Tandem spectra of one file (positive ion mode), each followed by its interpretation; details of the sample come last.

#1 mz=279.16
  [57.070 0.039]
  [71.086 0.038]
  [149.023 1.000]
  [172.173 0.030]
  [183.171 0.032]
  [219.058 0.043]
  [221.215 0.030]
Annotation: Unassigned. RT 0.0 min.

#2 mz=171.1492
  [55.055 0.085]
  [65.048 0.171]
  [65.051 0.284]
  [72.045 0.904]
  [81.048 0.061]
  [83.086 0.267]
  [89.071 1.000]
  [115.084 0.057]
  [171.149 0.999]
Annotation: Small ions: 89.071 C3H9N2O+, 83.086 C6H11+, 72.045 C3H6NO+, 55.055 C4H7+. RT 0.1 min.

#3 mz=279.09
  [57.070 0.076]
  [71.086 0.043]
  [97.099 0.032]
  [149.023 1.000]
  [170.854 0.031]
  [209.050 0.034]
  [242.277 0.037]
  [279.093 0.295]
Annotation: Small ions: 57.070 C4H9+. RT 0.3 min.

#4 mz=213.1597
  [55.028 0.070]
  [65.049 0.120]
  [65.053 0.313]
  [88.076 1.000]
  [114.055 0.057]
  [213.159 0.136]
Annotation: Small ions: 114.055 C5H8NO2+, 88.076 C4H10NO+. RT 0.3 min.

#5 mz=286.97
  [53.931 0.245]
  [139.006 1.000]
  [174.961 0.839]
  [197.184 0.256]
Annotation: Reads as inorganic or metal-containing ion. A better scan would help confirm this. Estimated probability 0.75. RT 0.5 min.

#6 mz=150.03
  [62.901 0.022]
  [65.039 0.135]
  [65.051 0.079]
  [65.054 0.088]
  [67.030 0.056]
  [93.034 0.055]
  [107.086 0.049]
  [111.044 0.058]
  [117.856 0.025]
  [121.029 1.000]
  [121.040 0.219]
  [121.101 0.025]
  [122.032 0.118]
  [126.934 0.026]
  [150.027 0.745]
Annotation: Small ions: 67.030 C3H3N2+. RT 0.5 min.

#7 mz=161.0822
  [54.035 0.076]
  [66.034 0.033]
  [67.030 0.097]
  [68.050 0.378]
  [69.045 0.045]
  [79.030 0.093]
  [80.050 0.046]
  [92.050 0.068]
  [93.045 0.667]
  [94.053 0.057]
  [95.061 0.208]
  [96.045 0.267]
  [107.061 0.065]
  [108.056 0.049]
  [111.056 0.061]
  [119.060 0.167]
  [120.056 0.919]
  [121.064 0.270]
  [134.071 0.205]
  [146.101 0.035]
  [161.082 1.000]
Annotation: Small ions: 119.060 C7H7N2+, 107.061 C6H7N2+, 92.050 C6H6N+, 80.050 C5H6N+, 68.050 C4H6N+, 67.030 C3H3N2+, 54.035 C3H4N+. RT 0.6 min.

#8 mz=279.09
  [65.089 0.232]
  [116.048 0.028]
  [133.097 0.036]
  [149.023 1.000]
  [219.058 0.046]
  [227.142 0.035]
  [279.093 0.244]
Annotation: Unassigned. RT 0.8 min.

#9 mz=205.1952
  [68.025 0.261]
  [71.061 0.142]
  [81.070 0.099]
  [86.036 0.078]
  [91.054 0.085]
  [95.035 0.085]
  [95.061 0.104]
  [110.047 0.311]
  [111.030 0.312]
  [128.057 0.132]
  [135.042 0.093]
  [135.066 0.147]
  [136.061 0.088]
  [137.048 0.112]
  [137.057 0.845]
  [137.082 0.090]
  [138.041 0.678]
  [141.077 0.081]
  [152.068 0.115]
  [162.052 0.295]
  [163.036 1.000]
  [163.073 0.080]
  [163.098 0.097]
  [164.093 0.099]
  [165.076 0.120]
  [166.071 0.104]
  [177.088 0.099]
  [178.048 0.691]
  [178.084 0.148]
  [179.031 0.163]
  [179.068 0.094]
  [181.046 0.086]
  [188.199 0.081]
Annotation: Small ions: 91.054 C7H7+, 81.070 C6H9+. RT 0.8 min.

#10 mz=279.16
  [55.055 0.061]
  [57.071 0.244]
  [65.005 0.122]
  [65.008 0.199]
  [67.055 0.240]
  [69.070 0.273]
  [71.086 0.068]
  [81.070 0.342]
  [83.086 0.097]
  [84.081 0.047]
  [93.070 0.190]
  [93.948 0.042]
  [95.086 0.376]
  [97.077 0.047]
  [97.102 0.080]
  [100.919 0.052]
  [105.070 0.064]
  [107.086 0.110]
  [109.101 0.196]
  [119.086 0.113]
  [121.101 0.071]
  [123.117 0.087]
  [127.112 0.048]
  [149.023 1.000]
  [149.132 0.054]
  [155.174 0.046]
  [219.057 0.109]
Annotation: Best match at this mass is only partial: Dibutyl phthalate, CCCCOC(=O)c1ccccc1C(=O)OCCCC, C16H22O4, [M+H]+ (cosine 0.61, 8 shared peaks). Small ions: 119.086 C9H11+, 109.101 C8H13+, 107.086 C8H11+, 105.070 C8H9+, 97.102 C7H13+, 95.086 C7H11+, 93.070 C7H9+, 83.086 C6H11+, 81.070 C6H9+, 71.086 C5H11+, 69.070 C5H9+, 67.055 C5H7+, 57.071 C4H9+, 55.055 C4H7+. RT 0.8 min.

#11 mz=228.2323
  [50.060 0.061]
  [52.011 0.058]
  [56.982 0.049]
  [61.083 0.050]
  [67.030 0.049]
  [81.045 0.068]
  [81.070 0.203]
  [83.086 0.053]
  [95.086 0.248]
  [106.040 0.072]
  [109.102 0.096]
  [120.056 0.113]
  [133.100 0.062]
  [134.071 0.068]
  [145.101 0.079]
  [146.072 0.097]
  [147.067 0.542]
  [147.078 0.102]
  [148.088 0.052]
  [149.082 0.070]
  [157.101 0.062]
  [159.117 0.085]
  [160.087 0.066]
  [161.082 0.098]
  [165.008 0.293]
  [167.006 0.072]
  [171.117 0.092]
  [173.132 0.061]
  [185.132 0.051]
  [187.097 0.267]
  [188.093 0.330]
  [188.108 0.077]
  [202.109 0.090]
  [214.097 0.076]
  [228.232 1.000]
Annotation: Small ions: 83.086 C6H11+. RT 0.8 min.

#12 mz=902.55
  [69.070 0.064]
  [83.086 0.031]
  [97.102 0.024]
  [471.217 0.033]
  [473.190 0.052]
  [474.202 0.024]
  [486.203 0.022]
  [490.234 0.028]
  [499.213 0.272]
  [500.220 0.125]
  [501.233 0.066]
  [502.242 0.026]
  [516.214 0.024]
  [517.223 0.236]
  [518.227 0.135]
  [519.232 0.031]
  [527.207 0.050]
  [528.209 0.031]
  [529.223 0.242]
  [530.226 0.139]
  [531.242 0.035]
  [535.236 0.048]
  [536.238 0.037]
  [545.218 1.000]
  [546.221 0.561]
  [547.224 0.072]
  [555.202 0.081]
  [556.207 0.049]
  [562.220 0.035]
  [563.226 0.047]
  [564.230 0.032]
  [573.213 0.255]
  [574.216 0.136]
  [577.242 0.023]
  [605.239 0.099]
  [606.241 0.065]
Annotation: Likely formula C55H72N4O7 ([M+H]+, ion C55H73N4O7+). The selected precursor is its M+1 isotope peak. Estimated probability 0.83. RT 0.8 min.

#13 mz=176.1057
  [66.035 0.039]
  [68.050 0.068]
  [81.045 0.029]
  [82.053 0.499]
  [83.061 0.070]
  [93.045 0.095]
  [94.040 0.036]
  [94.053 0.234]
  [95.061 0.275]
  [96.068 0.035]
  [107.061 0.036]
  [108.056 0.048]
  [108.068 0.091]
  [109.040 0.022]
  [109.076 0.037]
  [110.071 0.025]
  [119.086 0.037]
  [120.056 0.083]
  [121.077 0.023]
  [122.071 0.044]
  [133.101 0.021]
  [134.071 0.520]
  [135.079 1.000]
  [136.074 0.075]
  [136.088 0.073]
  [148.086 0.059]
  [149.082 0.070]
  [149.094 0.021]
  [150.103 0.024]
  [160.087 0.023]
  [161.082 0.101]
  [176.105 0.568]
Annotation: Small ions: 68.050 C4H6N+. RT 0.8 min.

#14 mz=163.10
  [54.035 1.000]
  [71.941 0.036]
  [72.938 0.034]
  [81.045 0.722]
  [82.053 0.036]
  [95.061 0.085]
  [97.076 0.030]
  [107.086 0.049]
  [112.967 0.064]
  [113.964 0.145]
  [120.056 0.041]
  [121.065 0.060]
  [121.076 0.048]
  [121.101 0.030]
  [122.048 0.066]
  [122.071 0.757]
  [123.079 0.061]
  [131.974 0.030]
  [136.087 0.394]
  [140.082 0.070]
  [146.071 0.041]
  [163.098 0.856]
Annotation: Small ions: 95.061 C5H7N2+, 81.045 C4H5N2+, 54.035 C3H4N+. RT 0.8 min.

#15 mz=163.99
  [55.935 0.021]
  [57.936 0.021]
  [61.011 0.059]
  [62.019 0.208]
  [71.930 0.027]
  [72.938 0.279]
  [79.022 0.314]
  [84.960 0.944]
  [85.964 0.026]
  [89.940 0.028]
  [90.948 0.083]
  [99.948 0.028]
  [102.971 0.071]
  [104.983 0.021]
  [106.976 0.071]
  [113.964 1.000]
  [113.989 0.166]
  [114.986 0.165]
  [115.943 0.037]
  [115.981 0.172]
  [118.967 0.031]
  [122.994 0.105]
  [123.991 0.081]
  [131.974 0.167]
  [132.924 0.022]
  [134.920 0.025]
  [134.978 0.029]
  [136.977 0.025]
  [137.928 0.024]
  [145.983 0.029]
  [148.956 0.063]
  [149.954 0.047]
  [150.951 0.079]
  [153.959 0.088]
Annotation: Reads as inorganic or metal-containing ion. Estimated probability 0.80. RT 0.8 min.

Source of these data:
Species: Euphorbiaceae
Acquired on: Q-Exactive Plus
Preparation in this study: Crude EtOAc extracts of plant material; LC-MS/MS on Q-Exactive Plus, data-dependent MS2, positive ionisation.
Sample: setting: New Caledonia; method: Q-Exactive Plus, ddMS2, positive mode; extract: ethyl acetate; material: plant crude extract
Project: New Caledonian Euphorbiaceae part2
Accession: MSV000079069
